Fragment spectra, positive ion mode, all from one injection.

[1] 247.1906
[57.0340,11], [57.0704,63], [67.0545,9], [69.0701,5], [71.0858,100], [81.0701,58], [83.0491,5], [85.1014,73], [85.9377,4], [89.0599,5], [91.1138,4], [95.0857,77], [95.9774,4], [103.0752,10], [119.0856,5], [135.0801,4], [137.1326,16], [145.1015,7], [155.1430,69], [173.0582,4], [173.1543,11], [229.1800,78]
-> Probably MG 10:0, C13H26O4, as [M+H]+. It comes off at 4.6 min.
Peak assignments: 57.0340 C3H5O+ (C10H22O3 lost); 57.0704 C4H9+ (C9H18O4 lost); 67.0545 C5H7+ (C8H20O4 lost); 69.0701 C5H9+ (C8H18O4 lost); 71.0858 C5H11+ (C8H16O4 lost); 81.0701 C6H9+ (C7H18O4 lost); 83.0491 C5H7O+ (C8H20O3 lost); 85.1014 C6H13+ (C7H14O4 lost); 89.0599 C4H9O2+ (C9H18O2 lost); 95.0857 C7H11+ (C6H16O4 lost); 103.0752 C5H11O2+ (C8H16O2 lost); 119.0856 C9H11+ (C4H16O4 lost); 135.0801 C9H11O+ (C4H16O3 lost); 137.1326 C10H17+ (C3H10O4 lost); 145.1015 C11H13+ (C2H14O4 lost); 155.1430 C10H19O+ (C3H8O3 lost); 173.1543 C10H21O2+ (C3H6O2 lost); 229.1800 C13H25O3+ (H2O lost)

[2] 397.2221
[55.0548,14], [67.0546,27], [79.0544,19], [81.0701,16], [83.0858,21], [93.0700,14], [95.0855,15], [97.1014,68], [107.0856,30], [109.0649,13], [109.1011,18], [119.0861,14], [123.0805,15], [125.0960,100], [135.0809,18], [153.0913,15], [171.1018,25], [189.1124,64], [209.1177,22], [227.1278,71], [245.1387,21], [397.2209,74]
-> Best ion formula, uncertain: C21H33O7+. Another ion of the same compound would help confirm this. It comes off at 4.7 min.
Peak assignments: 55.0548 C4H7+; 67.0546 C5H7+; 79.0544 C6H7+; 81.0701 C6H9+; 83.0858 C6H11+; 93.0700 C7H9+; 95.0855 C7H11+; 97.1014 C7H13+; 107.0856 C8H11+; 109.0649 C7H9O+; 109.1011 C8H13+; 119.0861 C9H11+; 125.0960 C8H13O+; 135.0809 C9H11O+; 153.0913 C9H13O2+; 171.1018 C9H15O3+; 189.1124 C9H17O4+; 209.1177 C12H17O3+ (C9H16O4 lost); 227.1278 C12H19O4+ (C9H14O3 lost); 245.1387 C12H21O5+ (C9H12O2 lost); 397.2209 C21H33O7+ (precursor)

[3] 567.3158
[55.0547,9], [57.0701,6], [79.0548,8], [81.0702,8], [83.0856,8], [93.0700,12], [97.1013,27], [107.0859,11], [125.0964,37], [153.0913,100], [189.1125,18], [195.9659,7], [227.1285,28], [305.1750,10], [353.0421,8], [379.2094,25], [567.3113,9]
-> Small ions: 153.0913 C9H13O2+, 125.0964 C8H13O+, 107.0859 C8H11+, 97.1013 C7H13+, 93.0700 C7H9+, 83.0856 C6H11+, 81.0702 C6H9+, 57.0701 C4H9+, 55.0547 C4H7+. Formula candidates: C28H48NaO10+ (score 0.17, explains 87%); C29H44N4NaO6+ (score 0.11, explains 87%). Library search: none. It comes off at 4.7 min.

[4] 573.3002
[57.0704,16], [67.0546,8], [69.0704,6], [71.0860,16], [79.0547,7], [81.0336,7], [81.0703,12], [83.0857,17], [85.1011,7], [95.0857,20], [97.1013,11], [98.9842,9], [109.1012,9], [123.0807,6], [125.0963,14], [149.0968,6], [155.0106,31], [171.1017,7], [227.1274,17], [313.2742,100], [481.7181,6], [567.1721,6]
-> Small ions: 171.1017 C9H15O3+, 125.0963 C8H13O+, 109.1012 C8H13+, 97.1013 C7H13+, 95.0857 C7H11+, 85.1011 C6H13+, 83.0857 C6H11+, 81.0703 C6H9+, 81.0336 C5H5O+, 79.0547 C6H7+, 71.0860 C5H11+, 69.0704 C5H9+, 67.0546 C5H7+. No formula scored well. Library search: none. It comes off at 4.9 min.

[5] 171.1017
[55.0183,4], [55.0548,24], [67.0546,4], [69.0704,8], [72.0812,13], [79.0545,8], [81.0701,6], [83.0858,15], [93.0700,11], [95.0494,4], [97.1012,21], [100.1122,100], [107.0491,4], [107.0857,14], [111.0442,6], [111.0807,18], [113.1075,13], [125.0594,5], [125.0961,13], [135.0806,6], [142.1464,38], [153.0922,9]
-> Likely formula C9H14O3 ([M+H]+, ion C9H15O3+). Some main peaks are unassigned, so the spectrum may be mixed. It comes off at 5.0 min.

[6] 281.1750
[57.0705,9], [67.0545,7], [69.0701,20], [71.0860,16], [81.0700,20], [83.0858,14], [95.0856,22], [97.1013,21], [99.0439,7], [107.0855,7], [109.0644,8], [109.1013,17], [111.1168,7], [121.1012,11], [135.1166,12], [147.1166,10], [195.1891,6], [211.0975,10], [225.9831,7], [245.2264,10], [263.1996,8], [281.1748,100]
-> The ion is C16H25O4+. This scan alone may not settle the call. It comes off at 5.4 min.
Peak assignments: 57.0705 C4H9+; 67.0545 C5H7+; 69.0701 C5H9+; 71.0860 C5H11+; 81.0700 C6H9+; 83.0858 C6H11+ (C10H14O4 lost); 95.0856 C7H11+ (C9H14O4 lost); 97.1013 C7H13+ (C9H12O4 lost); 99.0439 C5H7O2+ (C11H18O2 lost); 107.0855 C8H11+ (C8H14O4 lost); 109.0644 C7H9O+ (C9H16O3 lost); 109.1013 C8H13+ (C8H12O4 lost); 111.1168 C8H15+ (C8H10O4 lost); 121.1012 C9H13+ (C7H12O4 lost); 135.1166 C10H15+ (C6H10O4 lost); 147.1166 C11H15+ (C5H10O4 lost); 211.0975 C11H15O4+ (C5H10 lost); 281.1748 C16H25O4+ (precursor)

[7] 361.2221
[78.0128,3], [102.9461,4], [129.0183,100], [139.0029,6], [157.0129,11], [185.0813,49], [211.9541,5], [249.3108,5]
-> [M+H]+ of C18H32O7, probably Tributyl citrate, CCCCOC(=O)CC(O)(CC(=O)OCCCC)C(=O)OCCCC. Class: Carboxylic acids and derivatives. It comes off at 5.7 min.
Peak assignments: 129.0183 C5H5O4+; 157.0129 C6H5O5+; 185.0813 C9H13O4+ (C9H20O3 lost)
Ranked candidates for C18H32O7 [M+H]+: Tributyl citrate, CCCCOC(=O)CC(O)(CC(=O)OCCCC)C(=O)OCCCC 81%; tris(2-methylpropyl) 2-hydroxypropane-1,2,3-tricarboxylate, CC(C)COC(=O)CC(O)(CC(=O)OCC(C)C)C(=O)OCC(C)C 5%; something else 14%

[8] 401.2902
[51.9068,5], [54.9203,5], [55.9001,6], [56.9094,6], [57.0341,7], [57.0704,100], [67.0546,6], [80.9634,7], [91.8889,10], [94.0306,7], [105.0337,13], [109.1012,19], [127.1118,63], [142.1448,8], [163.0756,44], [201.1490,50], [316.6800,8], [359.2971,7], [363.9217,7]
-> Likely formula C22H40O6 ([M+H]+, ion C22H41O6+). It comes off at 5.8 min.
Peak assignments: 57.0341 C3H5O+; 57.0704 C4H9+; 67.0546 C5H7+; 105.0337 C7H5O+; 109.1012 C8H13+; 127.1118 C8H15O+; 163.0756 C10H11O2+; 201.1490 C11H21O3+
Ranked candidates for C22H42O7 [M+H-H2O]+: CCCCCCCC(=O)OCC(O)COCC(O)COC(=O)CCCCCCC 16%; something else 84%

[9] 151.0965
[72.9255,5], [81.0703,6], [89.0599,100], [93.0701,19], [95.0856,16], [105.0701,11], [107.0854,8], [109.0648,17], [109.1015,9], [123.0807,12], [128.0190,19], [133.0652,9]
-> [M+H]+ of C6H14O4, probably Triethylene glycol, OCCOCCOCCO. Class: Organooxygen compounds. This scan alone may not settle the call. It comes off at 6.0 min.
Peak assignments: 89.0599 C4H9O2+ from *CCOCCO
Ranked candidates for C6H14O4 [M+H]+: Triethylene glycol, OCCOCCOCCO 76%; something else 24%

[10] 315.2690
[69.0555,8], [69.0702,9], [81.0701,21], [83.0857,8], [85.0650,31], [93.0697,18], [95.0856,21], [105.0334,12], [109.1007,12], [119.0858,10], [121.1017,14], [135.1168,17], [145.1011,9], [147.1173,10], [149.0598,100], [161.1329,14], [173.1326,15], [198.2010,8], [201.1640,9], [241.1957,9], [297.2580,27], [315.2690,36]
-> Best ion formula, uncertain: C22H35O+. It comes off at 6.1 min.
Peak assignments: 69.0702 C5H9+; 81.0701 C6H9+; 83.0857 C6H11+; 85.0650 C5H9O+; 93.0697 C7H9+; 95.0856 C7H11+; 105.0334 C7H5O+; 109.1007 C8H13+; 119.0858 C9H11+ (C13H24O lost); 121.1017 C9H13+ (C13H22O lost); 135.1168 C10H15+ (C12H20O lost); 145.1011 C11H13+ (C11H22O lost); 147.1173 C11H15+ (C11H20O lost); 161.1329 C12H17+ (C10H18O lost); 173.1326 C13H17+ (C9H18O lost); 201.1640 C15H21+ (C7H14O lost); 241.1957 C18H25+ (C4H10O lost); 297.2580 C22H33+ (H2O lost); 315.2690 C22H35O+ (precursor)
Ranked candidates for C22H36O2 [M+H-H2O]+: Ganaxolone, CC(=O)C1CCC2C3CCC4CC(C)(O)CCC4(C)C3CCC12C 13%; something else 87%

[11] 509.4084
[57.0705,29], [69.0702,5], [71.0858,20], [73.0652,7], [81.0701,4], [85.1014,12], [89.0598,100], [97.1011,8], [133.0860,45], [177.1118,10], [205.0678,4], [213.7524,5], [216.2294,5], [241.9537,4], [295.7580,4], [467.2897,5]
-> Small ions: 133.0860 C6H13O3+, 97.1011 C7H13+, 89.0598 C4H9O2+, 85.1014 C6H13+, 73.0652 C4H9O+, 71.0858 C5H11+. Commonly read as 133.0860 (polyethylene glycol unit), 89.0598 (polyethylene glycol unit), though other structures fit. No formula scored well. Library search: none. It comes off at 6.2 min.

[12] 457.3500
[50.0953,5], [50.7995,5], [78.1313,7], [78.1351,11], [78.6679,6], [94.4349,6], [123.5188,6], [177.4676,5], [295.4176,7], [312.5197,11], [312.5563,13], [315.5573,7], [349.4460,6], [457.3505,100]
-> The ion is C24H50NaO6+. Another ion of the same compound would help confirm this. It comes off at 6.6 min.

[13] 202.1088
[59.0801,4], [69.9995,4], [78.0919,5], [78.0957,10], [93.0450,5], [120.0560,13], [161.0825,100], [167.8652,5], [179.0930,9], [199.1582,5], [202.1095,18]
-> The ion is C10H12N5+. This scan alone may not settle the call. It comes off at 7.9 min.
Peak assignments: 93.0450 C5H5N2+ (C5H7N3 lost); 120.0560 C6H6N3+ (C4H6N2 lost); 161.0825 C8H9N4+ (C2H3N lost); 202.1095 C10H12N5+ (precursor)

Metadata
Species: Homo sapiens
Mass spectrometer: Q Exactive
Sample metadata: material: skin swab
Project: Pharm vs Control Skin study
